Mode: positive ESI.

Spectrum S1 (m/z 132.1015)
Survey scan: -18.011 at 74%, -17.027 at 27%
98.5417 9
86.0960 100 C5H12N+
82.6824 9
70.1617 11
69.0695 12 C5H9+
67.1226 10
59.9451 11
59.4624 9
58.8403 9
56.4793 9
-> Likely formula C6H13NO2 ([M+H]+, ion C6H14NO2+). Likely class: Carboxylic acids and derivatives. Estimated probability 0.85. Eluted at 684 s. CE 35.
Candidates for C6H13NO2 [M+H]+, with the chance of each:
  0.30 Isoleucine, CCC(C)C(N)C(=O)O
  0.17 Leucine, CC(C)CC(N)C(=O)O
  0.05 Norleucine, CCCCC(N)C(=O)O
  0.48 other

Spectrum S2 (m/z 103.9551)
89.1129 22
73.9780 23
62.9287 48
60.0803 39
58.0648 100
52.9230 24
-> Not annotated. Eluted at 691 s. CE 35.

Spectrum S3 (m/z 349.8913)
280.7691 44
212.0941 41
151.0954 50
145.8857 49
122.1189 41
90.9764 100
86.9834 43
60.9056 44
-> Reads as inorganic or metal-containing ion. Estimated probability 0.65. The spectrum may be mixed. Eluted at 695 s. CE 35.

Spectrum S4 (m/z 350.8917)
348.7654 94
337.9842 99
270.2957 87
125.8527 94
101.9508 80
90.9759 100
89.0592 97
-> Reads as inorganic or metal-containing ion. Estimated probability 0.65. Eluted at 699 s. CE 35.

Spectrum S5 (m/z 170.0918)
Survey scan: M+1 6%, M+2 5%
170.0919 44 C7H12N3O2+ precursor
124.0864 56 C6H10N3+
109.0756 45 C6H9N2+
97.0757 19 C5H9N2+
96.0677 100
95.0598 37 C5H7N2+
83.0599 33 C4H7N2+
82.0907 13
68.0492 14 C4H6N+
54.0433 11
-> Tentatively 3-methylhistidine, Cn1cncc1CC(N)C(=O)O (C7H11N3O2, [M+H]+). Likely class: Carboxylic acids and derivatives. Estimated probability 0.57. Eluted at 716 s. CE 35.
Candidates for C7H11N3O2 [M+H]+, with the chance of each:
  0.57 3-methylhistidine, Cn1cncc1CC(N)C(=O)O
  0.19 1-Methyl-L-histidine, Cn1cnc(CC(N)C(=O)O)c1
  0.24 other

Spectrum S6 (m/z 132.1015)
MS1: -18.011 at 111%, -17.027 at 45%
126.1882 12
117.9310 10
86.0960 100 C5H12N+
76.7741 11
69.2199 11
55.8706 11
55.3975 11
54.7241 11
-> Likely formula C6H13NO2 ([M+H]+, ion C6H14NO2+). A better scan would help confirm this. Estimated probability 0.89. Eluted at 722 s. CE 35.
Candidates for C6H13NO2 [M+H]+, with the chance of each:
  0.30 Isoleucine, CCC(C)C(N)C(=O)O
  0.04 Leucine, CC(C)CC(N)C(=O)O
  0.66 other

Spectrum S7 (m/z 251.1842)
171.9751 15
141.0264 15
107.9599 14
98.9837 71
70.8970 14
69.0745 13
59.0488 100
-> Composition C12H27O5+; not identified further. A better scan would help confirm this. Much of the strong signal is not assigned to this ion. The spectrum may be mixed. Eluted at 724 s. CE 35.

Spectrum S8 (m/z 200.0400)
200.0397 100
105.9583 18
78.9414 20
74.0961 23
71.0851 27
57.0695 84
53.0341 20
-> Unassigned. The spectrum may be mixed. Eluted at 729 s. CE 35.

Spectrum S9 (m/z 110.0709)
110.0708 87 C5H8N3+ precursor
107.1297 19
98.0787 20
93.0443 40 C5H5N2+
83.0600 100 C4H7N2+
67.0533 19
59.9971 23
56.0492 53 C3H6N+
-> Composition C5H8N3+; not identified further. A better scan would help confirm this. Estimated probability 0.98. Eluted at 729 s. CE 35.

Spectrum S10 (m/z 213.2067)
213.2059 17 C11H25N4+ precursor
197.7883 20
164.1707 18
157.7990 21
149.8625 21
129.1380 71 C7H17N2+
112.1115 100 C7H14N+
85.0755 34 C4H9N2+
84.0803 58 C5H10N+
58.0648 45 C3H8N+
-> Best ion formula, uncertain: C11H25N4+. Estimated probability 0.79. Eluted at 738 s. CE 35.

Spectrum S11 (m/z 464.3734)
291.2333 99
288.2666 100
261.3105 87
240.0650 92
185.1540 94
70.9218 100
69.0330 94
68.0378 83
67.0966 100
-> Best ion formula, uncertain: C28H50NO4+. A better scan would help confirm this. The spectrum may be mixed. Eluted at 766 s. CE 35.

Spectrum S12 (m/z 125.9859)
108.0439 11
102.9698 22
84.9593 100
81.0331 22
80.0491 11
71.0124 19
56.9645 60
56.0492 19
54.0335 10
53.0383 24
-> Probably not a sample metabolite as such: calcium adduct ion, CaC3H4NO2+. Estimated probability 0.65. The spectrum may be mixed. Eluted at 768 s. CE 35.

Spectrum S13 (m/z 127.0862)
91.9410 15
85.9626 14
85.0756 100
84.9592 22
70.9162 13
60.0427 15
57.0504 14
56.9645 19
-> Composition C6H11N2O+; not identified further. The spectrum may be mixed. Eluted at 774 s. CE 35.

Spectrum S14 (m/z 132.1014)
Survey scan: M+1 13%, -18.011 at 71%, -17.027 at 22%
123.2877 16
98.5753 13
86.0960 100 C5H12N+
81.6270 14
69.0695 14 C5H9+
53.3350 17
-> [M+H]+ of C6H13NO2; a weak lead is Isoleucine, CCC(C)C(N)C(=O)O or something close to it. Likely class: Carboxylic acids and derivatives. Estimated probability 0.53. Eluted at 775 s. CE 35.
Candidates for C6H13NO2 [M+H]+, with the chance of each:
  0.53 Isoleucine, CCC(C)C(N)C(=O)O
  0.09 Leucine, CC(C)CC(N)C(=O)O
  0.03 Norleucine, CCCCC(N)C(=O)O
  0.35 other

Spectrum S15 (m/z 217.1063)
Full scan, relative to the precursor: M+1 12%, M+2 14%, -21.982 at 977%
217.1049 100 C10H17O5+ precursor
155.0695 85 C8H11O3+
111.0434 65 C6H7O2+
83.0004 41
55.0336 55
54.9436 42
-> Likely formula C10H16O5 ([M+H]+, ion C10H17O5+). A better scan would help confirm this. Estimated probability 0.76. Eluted at 810 s. CE 35.
Candidates, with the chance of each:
  0.30 Lactone G (AA-DEG), O=C1CCCCC(=O)OCCOCCO1 as [M+H]+
  0.12 bis(2-hydroxyethyl) hexanedioate, O=C(CCCCC(=O)OCCO)OCCO as [M+H-H2O]+
  0.58 other

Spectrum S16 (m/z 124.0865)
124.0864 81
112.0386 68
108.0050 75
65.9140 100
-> Best ion formula, uncertain: C6H10N3+. The spectrum may be mixed. Eluted at 842 s. CE 35.

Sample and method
Source: Homo sapiens
Acquired on: Obitrap ID-X Tribrid
Sample: time: 2-10 days (fresh, pre-placement); decomposition stage: Fresh; material: tibial bone; clinical group: deceased body donor; method: HILIC, positive ESI, metabolomics
Study: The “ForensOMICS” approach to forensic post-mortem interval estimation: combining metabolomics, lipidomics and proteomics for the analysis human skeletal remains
